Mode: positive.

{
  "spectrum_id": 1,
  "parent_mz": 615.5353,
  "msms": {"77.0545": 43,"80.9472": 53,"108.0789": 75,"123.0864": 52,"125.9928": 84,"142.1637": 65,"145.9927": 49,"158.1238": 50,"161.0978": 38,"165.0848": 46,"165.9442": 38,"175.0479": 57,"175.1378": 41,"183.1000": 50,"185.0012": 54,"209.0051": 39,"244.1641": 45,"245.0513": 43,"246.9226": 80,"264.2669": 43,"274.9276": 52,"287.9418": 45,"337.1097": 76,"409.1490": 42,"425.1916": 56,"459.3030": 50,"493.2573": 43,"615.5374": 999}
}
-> Ion formula probably C38H72NaO4+. Another ion of the same compound would help confirm this. RT = 8.6 min

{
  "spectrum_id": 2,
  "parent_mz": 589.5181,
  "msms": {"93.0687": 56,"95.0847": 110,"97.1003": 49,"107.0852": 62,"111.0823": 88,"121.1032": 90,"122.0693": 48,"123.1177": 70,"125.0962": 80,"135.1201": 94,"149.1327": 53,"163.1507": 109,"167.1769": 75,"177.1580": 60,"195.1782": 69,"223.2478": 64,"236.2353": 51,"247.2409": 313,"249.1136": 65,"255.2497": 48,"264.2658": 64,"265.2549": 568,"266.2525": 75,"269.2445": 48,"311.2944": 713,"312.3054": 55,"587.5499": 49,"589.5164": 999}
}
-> Likely formula C36H70O4 ([M+Na]+, ion C36H70NaO4+). Confidence 0.72. RT = 8.7 min.
Peak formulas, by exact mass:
95.0847 = C7H11+
97.1003 = C7H13+
107.0852 = C8H11+
123.1177 = C9H15+
125.0962 = C8H13O+
149.1327 = C11H17+
265.2549 = C18H33O+
311.2944 = C20H39O2+
589.5164 = precursor

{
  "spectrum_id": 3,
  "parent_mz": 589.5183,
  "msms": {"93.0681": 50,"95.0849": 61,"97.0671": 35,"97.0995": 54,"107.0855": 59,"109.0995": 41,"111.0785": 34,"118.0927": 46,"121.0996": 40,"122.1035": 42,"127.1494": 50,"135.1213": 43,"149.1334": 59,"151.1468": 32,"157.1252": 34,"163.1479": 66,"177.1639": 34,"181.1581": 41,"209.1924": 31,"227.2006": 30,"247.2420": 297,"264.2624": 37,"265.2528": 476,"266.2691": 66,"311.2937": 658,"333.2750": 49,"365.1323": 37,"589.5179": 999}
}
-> Likely formula C36H70O4 ([M+Na]+, ion C36H70NaO4+). Likely class: Fatty Acyls. Confidence 0.72. RT = 8.7 min.
Peak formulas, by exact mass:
95.0849 = C7H11+
107.0855 = C8H11+
111.0785 = C5H12NaO+
127.1494 = C9H19+
149.1334 = C11H17+
163.1479 = C12H19+
177.1639 = C13H21+
181.1581 = C12H21O+
227.2006 = C14H27O2+
247.2420 = C18H31+
265.2528 = C18H33O+
311.2937 = C20H39O2+
333.2750 = C20H38NaO2+
589.5179 = precursor

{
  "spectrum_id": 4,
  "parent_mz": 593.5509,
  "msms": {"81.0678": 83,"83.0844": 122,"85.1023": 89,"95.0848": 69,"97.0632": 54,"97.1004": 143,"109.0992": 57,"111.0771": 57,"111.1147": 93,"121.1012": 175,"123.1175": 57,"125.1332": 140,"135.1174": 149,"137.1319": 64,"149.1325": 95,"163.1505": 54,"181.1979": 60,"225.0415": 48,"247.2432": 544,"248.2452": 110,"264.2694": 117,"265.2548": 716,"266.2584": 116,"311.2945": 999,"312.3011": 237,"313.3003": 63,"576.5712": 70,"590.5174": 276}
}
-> Ion formula probably C38H73O4+. Confidence 0.74. RT = 8.6 min.
Peak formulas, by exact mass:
83.0844 = C6H11+
85.1023 = C6H13+
95.0848 = C7H11+
97.1004 = C7H13+
121.1012 = C9H13+
123.1175 = C9H15+
125.1332 = C9H17+
135.1174 = C10H15+
137.1319 = C10H17+
149.1325 = C11H17+
247.2432 = C18H31+
265.2548 = C18H33O+
311.2945 = C20H39O2+

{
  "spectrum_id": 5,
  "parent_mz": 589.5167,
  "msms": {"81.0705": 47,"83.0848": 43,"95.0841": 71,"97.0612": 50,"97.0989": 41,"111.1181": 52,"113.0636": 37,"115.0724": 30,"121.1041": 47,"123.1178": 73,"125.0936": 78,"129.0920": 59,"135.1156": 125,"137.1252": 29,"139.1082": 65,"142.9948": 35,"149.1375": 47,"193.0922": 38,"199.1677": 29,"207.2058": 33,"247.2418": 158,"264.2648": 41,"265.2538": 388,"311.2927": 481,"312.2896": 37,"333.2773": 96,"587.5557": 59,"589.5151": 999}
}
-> Likely formula C36H70O4 ([M+Na]+, ion C36H70NaO4+). Confidence 0.71. RT = 8.6 min.
Peak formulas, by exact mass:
81.0705 = C6H9+
83.0848 = C6H11+
111.1181 = C8H15+
123.1178 = C9H15+
125.0936 = C6H14NaO+
129.0920 = C7H13O2+
265.2538 = C18H33O+
311.2927 = C20H39O2+
333.2773 = C20H38NaO2+
589.5151 = precursor

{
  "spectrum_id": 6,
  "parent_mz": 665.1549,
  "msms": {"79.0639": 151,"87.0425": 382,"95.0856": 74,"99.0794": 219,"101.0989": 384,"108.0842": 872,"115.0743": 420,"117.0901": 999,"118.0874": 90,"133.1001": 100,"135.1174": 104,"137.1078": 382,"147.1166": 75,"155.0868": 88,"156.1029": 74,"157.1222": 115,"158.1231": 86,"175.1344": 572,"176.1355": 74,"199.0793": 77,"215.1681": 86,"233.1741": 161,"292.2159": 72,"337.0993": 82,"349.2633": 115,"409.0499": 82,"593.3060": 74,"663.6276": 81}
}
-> Small ions: 156.1029 C8H14NO2+, 155.0868 C12H11+, 147.1166 C11H15+, 137.1078 C8H13N2+, 135.1174 C10H15+, 118.0874 C5H12NO2+, 95.0856 C7H11+. RT = 8.6 min

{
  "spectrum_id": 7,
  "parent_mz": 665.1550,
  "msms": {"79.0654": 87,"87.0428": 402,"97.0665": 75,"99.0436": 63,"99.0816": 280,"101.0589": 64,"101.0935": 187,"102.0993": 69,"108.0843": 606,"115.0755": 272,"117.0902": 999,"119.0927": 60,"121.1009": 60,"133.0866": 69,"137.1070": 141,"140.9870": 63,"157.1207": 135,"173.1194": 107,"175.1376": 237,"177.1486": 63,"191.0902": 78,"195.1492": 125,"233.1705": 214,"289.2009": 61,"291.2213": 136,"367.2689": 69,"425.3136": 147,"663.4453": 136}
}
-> Small ions: 137.1070 C8H13N2+, 121.1009 C9H13+, 99.0816 C6H11O+. RT = 8.6 min

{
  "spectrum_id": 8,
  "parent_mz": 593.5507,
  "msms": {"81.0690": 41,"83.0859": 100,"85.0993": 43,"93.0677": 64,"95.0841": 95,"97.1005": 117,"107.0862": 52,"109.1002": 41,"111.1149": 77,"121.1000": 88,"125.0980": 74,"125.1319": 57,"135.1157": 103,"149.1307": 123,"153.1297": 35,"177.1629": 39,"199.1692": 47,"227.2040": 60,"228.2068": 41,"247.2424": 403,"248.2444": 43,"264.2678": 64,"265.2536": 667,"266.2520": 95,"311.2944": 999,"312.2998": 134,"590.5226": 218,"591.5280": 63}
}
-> Ion formula C38H73O4+; adduct and structure open. This scan alone may not settle the call. Confidence 0.92. RT = 8.7 min.
Peak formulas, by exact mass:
81.0690 = C6H9+
83.0859 = C6H11+
97.1005 = C7H13+
107.0862 = C8H11+
109.1002 = C8H13+
125.1319 = C9H17+
199.1692 = C12H23O2+
247.2424 = C18H31+
265.2536 = C18H33O+
311.2944 = C20H39O2+

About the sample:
Mass spectrometer: maXis
Study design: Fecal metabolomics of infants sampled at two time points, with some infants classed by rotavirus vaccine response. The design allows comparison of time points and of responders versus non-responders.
This injection: run type: blank
Data set: CMI - UVA Fecal Metabolomics 10.11.2018
MassIVE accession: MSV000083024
